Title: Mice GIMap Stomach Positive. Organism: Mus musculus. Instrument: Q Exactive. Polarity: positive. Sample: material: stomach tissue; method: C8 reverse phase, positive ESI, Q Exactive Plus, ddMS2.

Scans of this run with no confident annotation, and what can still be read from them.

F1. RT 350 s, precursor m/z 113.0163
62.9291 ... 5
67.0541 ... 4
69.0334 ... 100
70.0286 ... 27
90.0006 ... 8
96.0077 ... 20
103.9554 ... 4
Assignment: No annotation.

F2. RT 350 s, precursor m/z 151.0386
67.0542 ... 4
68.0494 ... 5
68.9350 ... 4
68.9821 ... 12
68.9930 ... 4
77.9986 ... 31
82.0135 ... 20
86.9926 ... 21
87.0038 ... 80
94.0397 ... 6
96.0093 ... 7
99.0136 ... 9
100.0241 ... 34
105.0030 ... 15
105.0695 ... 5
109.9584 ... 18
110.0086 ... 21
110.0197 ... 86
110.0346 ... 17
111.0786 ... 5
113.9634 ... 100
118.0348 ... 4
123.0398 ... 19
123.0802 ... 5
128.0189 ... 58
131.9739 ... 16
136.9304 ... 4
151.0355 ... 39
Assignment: Ion formula probably C8H7O3+. Possibly formed in the source. Some main peaks are unassigned, so the spectrum may be mixed.

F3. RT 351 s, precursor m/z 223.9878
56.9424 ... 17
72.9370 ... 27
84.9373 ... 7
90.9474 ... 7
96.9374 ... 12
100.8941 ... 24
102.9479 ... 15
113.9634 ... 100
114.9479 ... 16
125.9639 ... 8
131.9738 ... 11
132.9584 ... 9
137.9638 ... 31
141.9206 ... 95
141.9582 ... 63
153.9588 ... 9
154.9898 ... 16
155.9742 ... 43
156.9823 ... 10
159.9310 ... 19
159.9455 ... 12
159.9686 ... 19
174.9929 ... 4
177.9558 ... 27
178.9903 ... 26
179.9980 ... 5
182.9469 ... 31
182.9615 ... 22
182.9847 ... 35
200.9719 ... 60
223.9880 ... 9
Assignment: Reads as inorganic or metal-containing ion.

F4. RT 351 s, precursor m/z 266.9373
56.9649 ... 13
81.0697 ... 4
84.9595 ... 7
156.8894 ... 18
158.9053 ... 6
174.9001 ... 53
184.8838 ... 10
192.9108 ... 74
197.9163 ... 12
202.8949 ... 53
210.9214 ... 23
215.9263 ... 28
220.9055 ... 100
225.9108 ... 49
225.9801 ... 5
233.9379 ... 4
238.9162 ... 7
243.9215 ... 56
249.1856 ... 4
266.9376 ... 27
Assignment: Reads as inorganic or metal-containing ion.

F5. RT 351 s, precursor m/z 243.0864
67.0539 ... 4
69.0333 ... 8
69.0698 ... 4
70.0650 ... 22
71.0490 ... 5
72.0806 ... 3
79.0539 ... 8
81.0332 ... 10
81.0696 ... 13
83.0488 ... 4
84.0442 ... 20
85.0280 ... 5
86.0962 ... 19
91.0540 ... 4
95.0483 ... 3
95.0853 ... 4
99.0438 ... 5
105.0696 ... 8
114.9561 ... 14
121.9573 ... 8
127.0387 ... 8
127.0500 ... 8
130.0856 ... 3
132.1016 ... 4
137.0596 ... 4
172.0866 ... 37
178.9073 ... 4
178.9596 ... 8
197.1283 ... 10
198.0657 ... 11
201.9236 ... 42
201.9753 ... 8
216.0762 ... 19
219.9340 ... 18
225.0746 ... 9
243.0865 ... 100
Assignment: Neutral losses: HCN to 216.0762, CH3NO to 198.0657, C6H10O5 to 81.0332. Fragments with one fitting formula: 172.0866 C10H10N3+, 137.0596 C8H9O2+, 127.0500 C5H7N2O2+, 127.0387 C6H7O3+, 105.0696 C8H9+, 99.0438 C5H7O2+, 95.0853 C7H11+, 91.0540 C7H7+, 85.0280 C4H5O2+, 84.0442 C4H6NO+, 83.0488 C5H7O+, 81.0696 C6H9+, 81.0332 C5H5O+, 79.0539 C6H7+, 72.0806 C4H10N+, 71.0490 C4H7O+, 70.0650 C4H8N+, 69.0698 C5H9+, 69.0333 C4H5O+, 67.0539 C5H7+. Possible markers: 84.0442 (glutamate or glutamine fragment), 70.0650 (proline immonium).

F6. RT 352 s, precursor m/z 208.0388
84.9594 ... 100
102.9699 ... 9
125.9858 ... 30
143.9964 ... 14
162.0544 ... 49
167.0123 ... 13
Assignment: Reads as calcium adduct ion (CaC7H10N3O2+).

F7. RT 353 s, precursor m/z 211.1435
55.0543 ... 4 [C4H7+ (C7H12N2O2 lost)]
55.9344 ... 4
56.9648 ... 5
67.0541 ... 6 [C5H7+ (C6H12N2O2 lost)]
69.0697 ... 5 [C5H9+ (C6H10N2O2 lost)]
70.0650 ... 58 [C4H8N+ (C7H11NO2 lost)]
72.0441 ... 4 [C3H6NO+ (C8H13NO lost)]
79.0538 ... 3 [C6H7+ (C5H12N2O2 lost)]
81.0332 ... 5 [C5H5O+ (C6H14N2O lost)]
81.0696 ... 7 [C6H9+ (C5H10N2O2 lost)]
83.0486 ... 3 [C5H7O+ (C6H12N2O lost)]
84.9592 ... 3
86.0962 ... 45 [C5H12N+ (C6H7NO2 lost)]
91.0539 ... 5 [C7H7+ (C4H12N2O2 lost)]
95.0487 ... 4 [C6H7O+ (C5H12N2O lost)]
95.0851 ... 5 [C7H11+ (C4H8N2O2 lost)]
98.0597 ... 25 [C5H8NO+ (C6H11NO lost)]
105.0696 ... 4 [C8H9+ (C3H10N2O2 lost)]
111.9837 ... 3
113.9632 ... 5
114.0912 ... 7 [C6H12NO+ (C5H7NO lost)]
119.0850 ... 3 [C9H11+ (C2H8N2O2 lost)]
125.9699 ... 5
128.9504 ... 10
133.1004 ... 4 [C10H13+ (CH6N2O2 lost)]
137.0457 ... 8
137.0590 ... 3 [C8H9O2+ (C3H10N2 lost)]
138.1275 ... 8 [C9H16N+ (C2H3NO2 lost)]
165.0538 ... 5
169.9898 ... 3
170.0956 ... 7
183.1490 ... 11 [C10H19N2O+ (CO lost)]
193.0494 ... 4
193.0851 ... 3
193.9725 ... 11
211.1436 ... 100 [C11H19N2O2+ precursor]
Assignment: Likely Cyclo(proline-leucine), CC(C)CC1NC(=O)C2CCCN2C1=O or a close isomer (C11H18N2O2, [M+H]+). Class: Carboxylic acids and derivatives.
Ranked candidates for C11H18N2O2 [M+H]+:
Cyclo(proline-leucine), CC(C)CC1NC(=O)C2CCCN2C1=O, p=0.47
something else, p=0.53

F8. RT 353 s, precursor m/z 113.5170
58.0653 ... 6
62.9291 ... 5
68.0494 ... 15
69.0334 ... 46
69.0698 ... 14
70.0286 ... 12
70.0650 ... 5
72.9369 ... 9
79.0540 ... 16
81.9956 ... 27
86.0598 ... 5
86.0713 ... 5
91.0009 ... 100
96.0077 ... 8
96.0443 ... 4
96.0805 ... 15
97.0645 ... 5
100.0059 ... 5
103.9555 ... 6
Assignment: No confident match or formula.

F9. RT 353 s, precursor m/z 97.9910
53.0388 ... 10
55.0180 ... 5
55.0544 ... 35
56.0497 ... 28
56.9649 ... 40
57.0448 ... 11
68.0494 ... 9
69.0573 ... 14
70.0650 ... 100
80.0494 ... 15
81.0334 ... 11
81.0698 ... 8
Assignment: Unknown.

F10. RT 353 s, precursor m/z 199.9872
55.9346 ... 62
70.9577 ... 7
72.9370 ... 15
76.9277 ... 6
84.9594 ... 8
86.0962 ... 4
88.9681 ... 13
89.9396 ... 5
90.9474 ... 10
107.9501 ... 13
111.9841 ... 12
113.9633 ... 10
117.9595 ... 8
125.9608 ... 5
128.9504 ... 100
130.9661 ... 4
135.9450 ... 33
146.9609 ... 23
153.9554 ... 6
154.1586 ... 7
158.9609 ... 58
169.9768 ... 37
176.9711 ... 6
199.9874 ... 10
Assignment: Reads as inorganic or metal-containing ion.

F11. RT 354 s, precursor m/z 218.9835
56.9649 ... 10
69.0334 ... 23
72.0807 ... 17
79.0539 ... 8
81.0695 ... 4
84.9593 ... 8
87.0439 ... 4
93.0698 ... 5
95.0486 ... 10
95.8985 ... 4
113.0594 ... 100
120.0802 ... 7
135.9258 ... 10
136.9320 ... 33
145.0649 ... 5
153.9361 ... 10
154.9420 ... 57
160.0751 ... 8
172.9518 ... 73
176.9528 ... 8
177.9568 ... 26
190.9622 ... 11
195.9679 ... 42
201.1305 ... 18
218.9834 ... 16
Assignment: Not annotated.

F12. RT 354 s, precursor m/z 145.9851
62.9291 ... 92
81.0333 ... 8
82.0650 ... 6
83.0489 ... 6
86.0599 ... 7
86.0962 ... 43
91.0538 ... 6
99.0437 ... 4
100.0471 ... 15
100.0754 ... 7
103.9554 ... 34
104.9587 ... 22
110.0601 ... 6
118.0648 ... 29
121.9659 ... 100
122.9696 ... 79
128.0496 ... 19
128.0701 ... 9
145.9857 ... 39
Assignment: Reads as inorganic or metal-containing ion.

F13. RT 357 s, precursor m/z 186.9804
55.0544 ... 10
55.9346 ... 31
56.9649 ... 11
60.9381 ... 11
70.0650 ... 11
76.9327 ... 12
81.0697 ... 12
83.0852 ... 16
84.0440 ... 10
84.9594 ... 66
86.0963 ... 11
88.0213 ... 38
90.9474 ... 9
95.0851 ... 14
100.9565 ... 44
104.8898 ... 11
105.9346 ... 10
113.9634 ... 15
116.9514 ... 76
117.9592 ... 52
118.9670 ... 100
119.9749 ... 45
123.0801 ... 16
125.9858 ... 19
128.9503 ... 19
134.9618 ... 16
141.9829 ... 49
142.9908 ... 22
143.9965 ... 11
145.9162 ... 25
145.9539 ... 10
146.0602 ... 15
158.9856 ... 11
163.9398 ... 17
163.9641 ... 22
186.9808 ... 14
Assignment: Reads as inorganic or metal-containing ion.

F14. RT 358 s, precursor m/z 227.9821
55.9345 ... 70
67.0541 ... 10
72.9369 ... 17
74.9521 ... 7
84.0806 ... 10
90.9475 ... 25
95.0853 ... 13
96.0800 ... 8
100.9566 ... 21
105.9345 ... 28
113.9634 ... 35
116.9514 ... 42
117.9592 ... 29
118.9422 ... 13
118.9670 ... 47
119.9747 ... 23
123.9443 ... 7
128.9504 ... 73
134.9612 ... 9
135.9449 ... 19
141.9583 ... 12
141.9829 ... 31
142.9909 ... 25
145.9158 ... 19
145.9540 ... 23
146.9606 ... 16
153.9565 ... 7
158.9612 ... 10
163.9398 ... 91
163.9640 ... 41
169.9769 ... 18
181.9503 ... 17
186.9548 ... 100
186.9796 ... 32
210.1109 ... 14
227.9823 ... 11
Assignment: Reads as inorganic or metal-containing ion.

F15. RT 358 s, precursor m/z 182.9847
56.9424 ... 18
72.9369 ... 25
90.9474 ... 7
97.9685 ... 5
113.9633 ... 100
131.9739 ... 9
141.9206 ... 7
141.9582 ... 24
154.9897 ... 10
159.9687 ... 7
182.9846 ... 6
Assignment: Reads as inorganic or metal-containing ion.

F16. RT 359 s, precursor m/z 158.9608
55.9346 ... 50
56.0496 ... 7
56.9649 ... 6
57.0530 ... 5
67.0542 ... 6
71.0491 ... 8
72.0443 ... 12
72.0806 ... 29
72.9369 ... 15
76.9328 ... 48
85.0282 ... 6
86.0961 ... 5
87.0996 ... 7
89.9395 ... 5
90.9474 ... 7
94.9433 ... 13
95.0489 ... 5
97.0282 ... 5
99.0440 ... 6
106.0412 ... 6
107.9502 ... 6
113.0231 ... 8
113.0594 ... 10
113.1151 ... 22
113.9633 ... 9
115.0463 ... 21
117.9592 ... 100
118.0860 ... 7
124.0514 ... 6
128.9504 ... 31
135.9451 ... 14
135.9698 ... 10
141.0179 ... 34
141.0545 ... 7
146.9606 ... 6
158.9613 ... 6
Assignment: Reads as inorganic or metal-containing ion.
